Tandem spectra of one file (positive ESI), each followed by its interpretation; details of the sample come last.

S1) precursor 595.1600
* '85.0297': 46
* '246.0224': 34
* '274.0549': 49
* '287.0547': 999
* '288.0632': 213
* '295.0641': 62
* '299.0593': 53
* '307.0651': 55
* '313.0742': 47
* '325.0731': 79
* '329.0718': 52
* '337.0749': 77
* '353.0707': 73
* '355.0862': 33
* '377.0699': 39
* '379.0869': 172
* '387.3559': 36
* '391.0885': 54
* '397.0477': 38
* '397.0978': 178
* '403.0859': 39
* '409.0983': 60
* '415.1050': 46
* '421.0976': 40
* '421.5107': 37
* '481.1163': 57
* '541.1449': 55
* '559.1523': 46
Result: Candidate ion formulas, none certain: C26H31N2O12S+ 0.53. Assuming C26H31N2O12S+: assigned ions: 541.1449 C26H25N2O11+, 421.0976 C20H21O8S+, 409.0983 C19H21O8S+, 397.0978 C18H21O8S+, 391.0885 C15H19O12+, 353.0707 C16H17O7S+, 337.0749 C16H17O6S+, 329.0718 C10H17O12+, 325.0731 C18H13O6+, 313.0742 C14H17O6S+, 307.0651 C15H15O5S+, 299.0593 C13H15O6S+, 274.0549 C14H12NO3S+, 85.0297 C4H5O2+. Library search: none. Retention time: 147 s.

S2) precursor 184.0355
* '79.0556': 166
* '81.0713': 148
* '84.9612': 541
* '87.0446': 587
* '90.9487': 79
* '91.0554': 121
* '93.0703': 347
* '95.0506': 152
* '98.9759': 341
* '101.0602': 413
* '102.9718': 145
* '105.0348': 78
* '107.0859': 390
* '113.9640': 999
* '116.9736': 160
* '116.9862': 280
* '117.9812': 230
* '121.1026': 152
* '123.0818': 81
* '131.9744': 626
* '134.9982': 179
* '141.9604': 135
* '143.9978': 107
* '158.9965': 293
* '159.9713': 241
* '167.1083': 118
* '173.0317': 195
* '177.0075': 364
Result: Best ion formula, uncertain: C6H6N3O4+. Some main peaks are unassigned, so the spectrum may be mixed. Retention time: 148 s.

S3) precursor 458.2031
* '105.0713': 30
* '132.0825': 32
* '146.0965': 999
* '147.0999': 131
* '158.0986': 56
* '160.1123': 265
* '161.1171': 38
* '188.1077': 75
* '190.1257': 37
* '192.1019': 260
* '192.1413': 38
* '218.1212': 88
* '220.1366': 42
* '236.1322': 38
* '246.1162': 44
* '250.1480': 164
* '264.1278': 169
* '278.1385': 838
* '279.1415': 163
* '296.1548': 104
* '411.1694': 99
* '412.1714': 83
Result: Low-mass fragments fit 160.1123 C11H14N+, 146.0965 C10H12N+. No confident formula. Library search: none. Retention time: 165 s.

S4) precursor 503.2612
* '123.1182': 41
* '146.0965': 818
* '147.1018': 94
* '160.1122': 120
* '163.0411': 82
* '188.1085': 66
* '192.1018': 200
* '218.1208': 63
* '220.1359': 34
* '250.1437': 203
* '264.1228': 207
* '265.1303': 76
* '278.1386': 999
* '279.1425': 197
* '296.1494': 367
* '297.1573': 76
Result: Low-mass fragments fit 160.1122 C11H14N+, 146.0965 C10H12N+. No confident formula. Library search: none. Retention time: 168 s.

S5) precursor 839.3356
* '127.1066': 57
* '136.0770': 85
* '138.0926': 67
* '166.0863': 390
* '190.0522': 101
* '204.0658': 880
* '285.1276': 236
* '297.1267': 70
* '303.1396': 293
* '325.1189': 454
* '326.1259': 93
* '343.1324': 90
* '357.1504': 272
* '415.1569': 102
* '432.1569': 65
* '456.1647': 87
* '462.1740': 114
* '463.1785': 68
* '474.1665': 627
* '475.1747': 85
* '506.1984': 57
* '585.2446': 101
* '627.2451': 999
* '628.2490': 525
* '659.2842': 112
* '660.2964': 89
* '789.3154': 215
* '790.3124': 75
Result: Likely Ep-PxB-2, COC(=O)C1C(=O)c2c([nH]c(Cc3[nH]c(C=O)c(C)c3CCOC3OC(CO)C(O)C(O)C3O)c2C)C1c1[nH]c(C=C2NC(=O)C(C(O)CO)=C2C)c(C)c1CCC(=O)O or a close isomer (C41H50N4O15, [M+H]+). Estimated probability 0.89. Retention time: 170 s.
Peak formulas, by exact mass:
  136.0770 C8H10NO+
  138.0926 C8H12NO+
  166.0863 C9H12NO2+
  204.0658 C11H10NO3+
  285.1276 C21H17O+
  325.1189 C18H17N2O4+
  326.1259 C15H20NO7+
  432.1569 C24H22N3O5+
  462.1740 C18H28N3O11+
  474.1665 C26H24N3O6+
Chance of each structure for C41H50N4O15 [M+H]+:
  Ep-PxB-2, COC(=O)C1C(=O)c2c([nH]c(Cc3[nH]c(C=O)c(C)c3CCOC3OC(CO)C(O)C(O)C3O)c2C)C1c1[nH]c(C=C2NC(=O)C(C(O)CO)=C2C)c(C)c1CCC(=O)O 47%
  something else 53%

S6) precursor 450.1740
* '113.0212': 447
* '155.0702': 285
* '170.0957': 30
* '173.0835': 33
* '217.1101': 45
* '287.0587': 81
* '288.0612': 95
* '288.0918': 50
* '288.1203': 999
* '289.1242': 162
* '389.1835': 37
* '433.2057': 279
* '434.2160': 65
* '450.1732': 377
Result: C20H29NNaO9+; most likely C20H29NO9 as [M+Na]+. No structure assigned. Estimated probability 0.90. Retention time: 176 s.
Peak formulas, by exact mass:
  113.0212 C3H6NaO3+
  155.0702 C8H11O3+
  288.1203 C14H19NNaO4+ (C6H10O5 lost)
  450.1732 C20H29NNaO9+ (precursor)

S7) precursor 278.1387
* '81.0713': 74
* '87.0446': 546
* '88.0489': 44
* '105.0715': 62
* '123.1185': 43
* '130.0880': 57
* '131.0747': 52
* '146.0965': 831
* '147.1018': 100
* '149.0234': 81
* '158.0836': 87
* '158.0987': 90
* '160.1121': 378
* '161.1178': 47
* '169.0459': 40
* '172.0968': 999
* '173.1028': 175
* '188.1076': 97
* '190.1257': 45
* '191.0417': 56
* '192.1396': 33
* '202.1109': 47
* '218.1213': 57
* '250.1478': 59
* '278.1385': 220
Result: C15H20NO4+; most likely C15H19NO4 as [M+H]+. No structure assigned. Estimated probability 0.82. Retention time: 179 s.
Peak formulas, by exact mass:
  87.0446 C4H7O2+ (C11H13NO2 lost)
  146.0965 C10H12N+ (C5H8O4 lost)
  149.0234 C8H5O3+ (C7H15NO lost)
  160.1121 C11H14N+ (C4H6O4 lost)
  172.0968 C8H14NO3+ (C7H6O lost)
  188.1076 C12H14NO+ (C3H6O3 lost)
  278.1385 C15H20NO4+ (precursor)

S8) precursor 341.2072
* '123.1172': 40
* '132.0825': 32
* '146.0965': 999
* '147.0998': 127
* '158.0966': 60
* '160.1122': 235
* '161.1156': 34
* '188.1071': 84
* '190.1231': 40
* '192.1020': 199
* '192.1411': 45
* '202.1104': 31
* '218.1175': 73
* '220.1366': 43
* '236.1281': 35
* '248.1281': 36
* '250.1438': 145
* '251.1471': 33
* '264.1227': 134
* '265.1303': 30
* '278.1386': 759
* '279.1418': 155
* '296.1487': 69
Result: C17H29N2O5+; most likely C17H25NO5 as [M+NH4]+. No structure assigned. Estimated probability 0.76. Retention time: 182 s.
Peak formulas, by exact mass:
  146.0965 C10H12N+ (C7H17NO5 lost)
  158.0966 C11H12N+ (C6H17NO5 lost)
  160.1122 C11H14N+ (C6H15NO5 lost)
  192.1020 C11H14NO2+ (C6H15NO3 lost)
  250.1438 C14H20NO3+ (C3H9NO2 lost)
  264.1227 C14H18NO4+ (C3H11NO lost)
  278.1386 C15H20NO4+ (C2H9NO lost)

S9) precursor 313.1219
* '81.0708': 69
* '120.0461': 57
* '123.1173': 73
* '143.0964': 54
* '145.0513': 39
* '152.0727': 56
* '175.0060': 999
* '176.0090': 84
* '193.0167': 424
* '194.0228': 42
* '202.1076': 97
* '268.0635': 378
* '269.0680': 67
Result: Low-mass fragments fit 123.1173 C9H15+, 81.0708 C6H9+. No confident formula. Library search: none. Retention time: 183 s.

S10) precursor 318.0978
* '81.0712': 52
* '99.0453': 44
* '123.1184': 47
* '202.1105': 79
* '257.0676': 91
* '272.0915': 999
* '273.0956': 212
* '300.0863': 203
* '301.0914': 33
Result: Candidate ion formulas, none certain: C16H16NO6+ 0.92. If right, neutral C16H15NO6, [M+H]+. Assuming C16H16NO6+: fragments: 300.0863 C16H14NO5+, 272.0915 C15H14NO4+, 99.0453 C5H7O2+. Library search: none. Retention time: 195 s.

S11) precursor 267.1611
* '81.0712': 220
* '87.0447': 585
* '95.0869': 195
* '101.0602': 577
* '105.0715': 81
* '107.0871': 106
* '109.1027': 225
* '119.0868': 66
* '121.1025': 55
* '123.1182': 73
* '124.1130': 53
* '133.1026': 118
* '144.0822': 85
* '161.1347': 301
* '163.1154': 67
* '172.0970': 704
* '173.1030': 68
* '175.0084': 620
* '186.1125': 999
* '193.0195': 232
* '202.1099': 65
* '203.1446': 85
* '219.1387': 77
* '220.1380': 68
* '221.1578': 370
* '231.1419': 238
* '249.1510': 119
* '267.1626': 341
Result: Precursor loses H2O to 249.1510. Low-mass fragments fit 101.0602 C5H9O2+, 87.0447 C4H7O2+. No confident formula. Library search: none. Retention time: 209 s.

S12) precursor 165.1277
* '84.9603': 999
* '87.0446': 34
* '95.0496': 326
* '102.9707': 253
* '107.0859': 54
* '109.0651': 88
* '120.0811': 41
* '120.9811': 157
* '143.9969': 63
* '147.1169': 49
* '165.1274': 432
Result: Best ion formula, uncertain: C11H17O+. The call may need more than this one scan. Some main peaks are unassigned, so the spectrum may be mixed. Retention time: 214 s.

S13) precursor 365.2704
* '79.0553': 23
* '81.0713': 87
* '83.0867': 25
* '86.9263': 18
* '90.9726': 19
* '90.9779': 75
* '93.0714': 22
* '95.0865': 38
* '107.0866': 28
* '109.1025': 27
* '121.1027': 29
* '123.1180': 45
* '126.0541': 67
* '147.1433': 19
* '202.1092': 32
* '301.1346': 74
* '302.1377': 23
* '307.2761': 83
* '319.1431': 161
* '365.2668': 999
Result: Low-mass fragments fit 107.0866 C8H11+, 95.0865 C7H11+. No confident formula. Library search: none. Retention time: 259 s.

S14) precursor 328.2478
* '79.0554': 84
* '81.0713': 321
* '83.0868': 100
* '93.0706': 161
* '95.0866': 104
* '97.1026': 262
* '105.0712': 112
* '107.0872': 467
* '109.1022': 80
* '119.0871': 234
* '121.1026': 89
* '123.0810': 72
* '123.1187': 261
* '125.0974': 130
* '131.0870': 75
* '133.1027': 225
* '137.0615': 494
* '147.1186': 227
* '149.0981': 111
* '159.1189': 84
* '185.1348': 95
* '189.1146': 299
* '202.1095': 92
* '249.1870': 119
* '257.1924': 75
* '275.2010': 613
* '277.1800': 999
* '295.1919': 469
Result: Best ion formula, uncertain: C18H34NO4+. Some main peaks are unassigned, so the spectrum may be mixed. Retention time: 268 s.

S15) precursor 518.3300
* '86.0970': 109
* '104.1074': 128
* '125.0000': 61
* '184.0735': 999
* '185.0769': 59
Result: Low-mass fragments fit 104.1074 C5H14NO+, 86.0970 C5H12N+. No confident formula. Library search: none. Retention time: 295 s.

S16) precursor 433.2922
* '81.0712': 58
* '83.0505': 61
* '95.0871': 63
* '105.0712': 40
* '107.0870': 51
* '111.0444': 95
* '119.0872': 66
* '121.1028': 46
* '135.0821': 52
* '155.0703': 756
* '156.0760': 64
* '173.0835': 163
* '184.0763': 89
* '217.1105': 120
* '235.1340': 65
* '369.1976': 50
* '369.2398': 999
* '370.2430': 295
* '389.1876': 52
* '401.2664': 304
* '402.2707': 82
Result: Precursor loses CH4O to 401.2664. Low-mass fragments fit 111.0444 C6H7O2+. No confident formula. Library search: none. Retention time: 336 s.

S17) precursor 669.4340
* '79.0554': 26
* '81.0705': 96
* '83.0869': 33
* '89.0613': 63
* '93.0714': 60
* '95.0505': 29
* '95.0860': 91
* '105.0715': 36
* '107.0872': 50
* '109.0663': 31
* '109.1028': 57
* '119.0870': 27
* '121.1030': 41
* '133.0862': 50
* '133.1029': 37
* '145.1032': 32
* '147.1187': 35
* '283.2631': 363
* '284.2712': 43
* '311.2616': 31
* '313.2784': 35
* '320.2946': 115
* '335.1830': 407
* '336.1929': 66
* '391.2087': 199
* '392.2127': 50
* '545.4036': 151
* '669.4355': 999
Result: C38H62NaO8+; most likely C38H62O8 as [M+Na]+. No structure assigned. This ion alone may not settle the call. Estimated probability 0.82. Retention time: 350 s.
Peak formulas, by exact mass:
  79.0554 C6H7+
  81.0705 C6H9+
  95.0860 C7H11+
  283.2631 C18H35O2+
  335.1830 C17H28NaO5+
  391.2087 C20H32NaO6+
  669.4355 C38H62NaO8+ (precursor)

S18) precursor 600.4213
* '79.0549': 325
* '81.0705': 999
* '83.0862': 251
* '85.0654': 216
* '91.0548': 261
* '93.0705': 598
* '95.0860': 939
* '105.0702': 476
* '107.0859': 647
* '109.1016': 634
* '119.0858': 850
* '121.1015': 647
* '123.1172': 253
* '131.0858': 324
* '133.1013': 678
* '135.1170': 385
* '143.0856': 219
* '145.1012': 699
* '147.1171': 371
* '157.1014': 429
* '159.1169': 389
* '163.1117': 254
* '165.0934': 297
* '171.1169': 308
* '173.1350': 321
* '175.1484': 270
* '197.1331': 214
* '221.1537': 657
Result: Low-mass fragments fit 171.1169 C13H15+, 159.1169 C12H15+, 157.1014 C12H13+, 147.1171 C11H15+, 145.1012 C11H13+, 143.0856 C11H11+, 135.1170 C10H15+, 133.1013 C10H13+, 131.0858 C10H11+, 123.1172 C9H15+, 121.1015 C9H13+, 119.0858 C9H11+, 109.1016 C8H13+, 107.0859 C8H11+, 105.0702 C8H9+, 95.0860 C7H11+, 93.0705 C7H9+, 91.0548 C7H7+, 85.0654 C5H9O+, 83.0862 C6H11+, 81.0705 C6H9+, 79.0549 C6H7+. Commonly read as 91.0548 (benzyl or tropylium), though other structures fit. No confident formula. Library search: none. Retention time: 351 s.

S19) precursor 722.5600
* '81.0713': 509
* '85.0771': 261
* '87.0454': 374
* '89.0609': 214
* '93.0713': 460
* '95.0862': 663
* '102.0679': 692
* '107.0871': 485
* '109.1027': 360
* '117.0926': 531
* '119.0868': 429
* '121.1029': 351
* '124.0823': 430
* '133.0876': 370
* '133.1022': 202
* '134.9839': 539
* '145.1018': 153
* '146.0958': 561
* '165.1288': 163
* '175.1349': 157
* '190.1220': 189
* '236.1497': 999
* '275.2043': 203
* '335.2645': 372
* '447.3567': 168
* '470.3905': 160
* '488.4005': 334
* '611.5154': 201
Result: Low-mass fragments fit 145.1018 C11H13+, 133.1022 C10H13+, 95.0862 C7H11+. No confident formula. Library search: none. Retention time: 352 s.

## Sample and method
Sample origin: Zea mays
Mass spectrometer: Q-Exactive
Sample: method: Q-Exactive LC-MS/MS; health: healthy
Dataset: 3D-Maize I
MassIVE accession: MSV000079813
